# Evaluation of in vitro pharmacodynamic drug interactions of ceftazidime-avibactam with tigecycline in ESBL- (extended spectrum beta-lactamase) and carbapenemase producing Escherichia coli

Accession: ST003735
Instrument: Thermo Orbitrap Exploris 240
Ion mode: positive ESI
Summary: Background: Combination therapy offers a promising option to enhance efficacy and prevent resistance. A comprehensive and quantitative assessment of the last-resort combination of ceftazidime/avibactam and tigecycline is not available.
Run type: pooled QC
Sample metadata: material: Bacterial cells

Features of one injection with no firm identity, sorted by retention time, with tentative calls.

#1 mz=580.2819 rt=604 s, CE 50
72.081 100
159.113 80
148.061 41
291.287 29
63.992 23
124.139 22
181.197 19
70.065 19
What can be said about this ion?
Formula candidates: C23H42N5O12+ (61% of fragment height). By mass alone: 159.113 C7H15N2O2+, 148.061 C5H10NO4+, 72.081 C4H10N+, 70.065 C4H8N+. Possible markers: 70.065 (proline immonium).

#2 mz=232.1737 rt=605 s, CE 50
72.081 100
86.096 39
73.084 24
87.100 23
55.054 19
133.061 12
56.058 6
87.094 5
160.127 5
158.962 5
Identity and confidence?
[M+H]+ of C11H22N2O3; a weak lead is ValylIsoleucine, CCC(C)C(NC(=O)C(N)C(C)C)C(=O)O or something close to it. Class: Carboxylic acids and derivatives. What was isolated is the M+1 isotope of that ion.

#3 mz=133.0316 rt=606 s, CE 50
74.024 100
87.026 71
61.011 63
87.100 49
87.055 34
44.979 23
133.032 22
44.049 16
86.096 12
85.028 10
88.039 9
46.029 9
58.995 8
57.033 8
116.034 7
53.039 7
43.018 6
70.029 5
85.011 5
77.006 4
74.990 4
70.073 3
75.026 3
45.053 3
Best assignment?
Neutral losses: CH2O2 to 87.026. By mass alone: 87.055 C3H7N2O+, 85.028 C4H5O2+, 57.033 C3H5O+, 53.039 C4H5+, 43.018 C2H3O+. The spectrum may be mixed.

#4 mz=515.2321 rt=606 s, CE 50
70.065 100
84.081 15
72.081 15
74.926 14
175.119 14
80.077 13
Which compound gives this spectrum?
C20H36N4NaO10+; most likely C10H18N2O5 as [2M+Na]+. No structure assigned. Class: Carboxylic acids and derivatives. Another ion of the same compound would help confirm this.

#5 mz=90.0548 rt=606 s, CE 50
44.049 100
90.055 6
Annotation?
C3H8NO2+; most likely C3H7NO2 as [M+H]+. No structure assigned. A better scan would help confirm this.
Possible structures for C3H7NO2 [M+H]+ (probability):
  Alanine, CC(N)C(=O)O 31%
  beta-Alanine, NCCC(=O)O 3%
  not listed 66%

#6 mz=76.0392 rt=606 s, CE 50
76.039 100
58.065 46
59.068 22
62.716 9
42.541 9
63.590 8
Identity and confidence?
Best ion formula, uncertain: C2H6NO2+.

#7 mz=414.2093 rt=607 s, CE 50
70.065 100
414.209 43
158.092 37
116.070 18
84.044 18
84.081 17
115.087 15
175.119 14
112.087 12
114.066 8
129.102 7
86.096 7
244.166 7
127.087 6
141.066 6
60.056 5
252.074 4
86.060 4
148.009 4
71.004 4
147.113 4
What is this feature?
Fragment formulas: 158.092 C6H12N3O2+, 70.065 C4H8N+. Best ion formula, uncertain: C16H28N7O6+.
Possible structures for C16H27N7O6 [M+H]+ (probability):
  NC(=O)CCC(NC(=O)C1CCC(=O)N1)C(=O)NC(CCCN=C(N)N)C(=O)O 41%
  not listed 59%

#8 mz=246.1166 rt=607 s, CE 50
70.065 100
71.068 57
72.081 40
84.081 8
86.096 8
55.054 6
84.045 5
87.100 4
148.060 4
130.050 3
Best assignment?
C10H17N2O5+; most likely C10H16N2O5 as [M+H]+. No structure assigned. Class: Carboxylic acids and derivatives. What was isolated is the M+1 isotope of that ion.

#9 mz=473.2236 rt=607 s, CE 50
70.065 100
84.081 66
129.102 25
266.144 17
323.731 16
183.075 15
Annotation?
Peaks explained: 84.081 C5H10N+, 70.065 C4H8N+. C20H33N4O9+; most likely C20H32N4O9 as [M+H]+. No structure assigned. Class: Polypeptides.

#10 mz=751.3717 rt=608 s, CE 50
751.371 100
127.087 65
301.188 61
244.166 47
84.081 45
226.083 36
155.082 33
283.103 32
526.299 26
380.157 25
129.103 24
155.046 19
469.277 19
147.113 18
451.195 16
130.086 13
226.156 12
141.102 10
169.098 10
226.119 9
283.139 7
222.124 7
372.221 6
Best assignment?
Fragments: 244.166 C11H22N3O3+, 127.087 C6H11N2O+, 84.081 C5H10N+. C32H51N10O11+; most likely C32H50N10O11 as [M+H]+. No structure assigned.

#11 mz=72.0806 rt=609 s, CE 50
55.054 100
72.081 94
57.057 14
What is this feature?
Composition C4H10N+; not identified further. May be an in-source fragment.

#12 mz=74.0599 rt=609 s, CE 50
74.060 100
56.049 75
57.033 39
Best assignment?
Peaks explained: 57.033 C3H5O+, 56.049 C3H6N+. Composition C3H8NO+; not identified further. May be an in-source fragment.

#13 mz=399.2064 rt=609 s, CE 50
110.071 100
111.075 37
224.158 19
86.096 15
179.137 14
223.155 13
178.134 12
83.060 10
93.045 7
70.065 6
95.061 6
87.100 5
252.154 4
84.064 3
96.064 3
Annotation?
C17H28N5O6+; most likely C17H27N5O6 as [M+H]+. No structure assigned. Class: Polypeptides. What was isolated is the M+1 isotope of that ion.

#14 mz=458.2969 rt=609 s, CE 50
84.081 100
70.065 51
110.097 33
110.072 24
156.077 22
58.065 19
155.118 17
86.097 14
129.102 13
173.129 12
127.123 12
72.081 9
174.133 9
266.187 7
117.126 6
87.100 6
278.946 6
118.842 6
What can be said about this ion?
Formula candidates: C21H40N5O6+ (76% of fragment height). The first would be C21H39N5O6 as [M+H]+. By mass alone: 156.077 C6H10N3O2+, 110.097 C7H12N+, 110.072 C5H8N3+, 84.081 C5H10N+, 70.065 C4H8N+. Possible markers: 110.072 (histidine immonium), 84.081 (lysine or pipecolate immonium), 70.065 (proline immonium).

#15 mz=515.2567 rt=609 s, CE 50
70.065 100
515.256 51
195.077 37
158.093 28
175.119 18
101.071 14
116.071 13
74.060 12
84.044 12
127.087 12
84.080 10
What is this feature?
Peaks explained: 195.077 C9H11N2O3+, 175.119 C6H15N4O2+, 158.093 C6H12N3O2+, 70.065 C4H8N+. Best ion formula, uncertain: C20H35N8O8+.

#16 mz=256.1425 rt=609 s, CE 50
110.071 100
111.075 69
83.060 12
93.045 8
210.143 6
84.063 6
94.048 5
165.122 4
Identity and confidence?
By mass alone: 110.071 C5H8N3+, 93.045 C5H5N2+, 83.060 C4H7N2+. Possible markers: 110.071 (histidine immonium). The spectrum may be mixed.
